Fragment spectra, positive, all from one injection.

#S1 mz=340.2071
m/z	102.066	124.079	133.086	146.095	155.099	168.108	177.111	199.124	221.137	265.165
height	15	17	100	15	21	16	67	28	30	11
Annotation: No annotation. Elutes at 3.8 min.

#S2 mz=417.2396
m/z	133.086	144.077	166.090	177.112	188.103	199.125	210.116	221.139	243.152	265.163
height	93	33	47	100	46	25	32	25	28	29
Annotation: Not annotated. Elutes at 3.9 min.

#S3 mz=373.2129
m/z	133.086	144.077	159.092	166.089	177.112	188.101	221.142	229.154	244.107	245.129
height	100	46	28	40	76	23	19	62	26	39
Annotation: Ion formula probably C21H29N2O4+. Confidence 0.52. Elutes at 3.8 min.
Peaks:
- 245.129 C14H17N2O2+ (C7H12O2 lost)
- 229.154 C11H21N2O3+ (C10H8O lost)
- 221.142 C13H19NO2+•
- 159.092 C10H11N2+

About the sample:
Species: Homo sapiens
Acquired on: maXis
Study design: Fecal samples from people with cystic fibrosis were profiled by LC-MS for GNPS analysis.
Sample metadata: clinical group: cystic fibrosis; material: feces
Dataset: CF Fecal study
Keywords: cystic fibrosis, fecal
